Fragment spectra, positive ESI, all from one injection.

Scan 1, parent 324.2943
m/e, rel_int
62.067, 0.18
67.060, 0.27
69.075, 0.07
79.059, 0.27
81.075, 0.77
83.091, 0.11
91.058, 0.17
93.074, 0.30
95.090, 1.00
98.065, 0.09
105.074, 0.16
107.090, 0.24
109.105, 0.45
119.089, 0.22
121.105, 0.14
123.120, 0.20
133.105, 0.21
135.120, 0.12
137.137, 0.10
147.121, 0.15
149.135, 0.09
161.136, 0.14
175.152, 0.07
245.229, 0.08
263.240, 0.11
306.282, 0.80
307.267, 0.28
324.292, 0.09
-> Best ion formula, uncertain: C20H38NO2+. This scan alone may not settle the call. Some main peaks are unassigned, so the spectrum may be mixed. It comes off at 7.3 min.

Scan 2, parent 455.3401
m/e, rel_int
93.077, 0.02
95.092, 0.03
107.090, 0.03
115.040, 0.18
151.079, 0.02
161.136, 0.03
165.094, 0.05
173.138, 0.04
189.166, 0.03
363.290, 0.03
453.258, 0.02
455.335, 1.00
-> Ion formula C24H48NaO6+; adduct and structure open. This scan alone may not settle the call. It comes off at 7.4 min.

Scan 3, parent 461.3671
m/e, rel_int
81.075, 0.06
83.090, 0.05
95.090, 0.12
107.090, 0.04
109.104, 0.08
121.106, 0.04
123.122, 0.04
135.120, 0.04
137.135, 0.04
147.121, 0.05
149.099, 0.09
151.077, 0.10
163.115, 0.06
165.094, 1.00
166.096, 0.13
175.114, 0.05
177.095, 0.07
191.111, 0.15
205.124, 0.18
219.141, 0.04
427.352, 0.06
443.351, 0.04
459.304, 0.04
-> Ion formula C29H49O4+; adduct and structure open. This scan alone may not settle the call. Some main peaks are unassigned, so the spectrum may be mixed. It comes off at 7.4 min.

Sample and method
Sample origin: Mus musculus
Mass spectrometer: impact
Latitude and longitude as deposited: 32.84 N, 117.26 W
Method: LC-MS C18 positive ESI, maXis Impact
Extract: 50% methanol
Health: Chagas disease (infected)
Infection phase: pre
Treatment: Trypanosoma cruzi infection (CL+Luc)
Time: day 0 post-infection
Material: feces
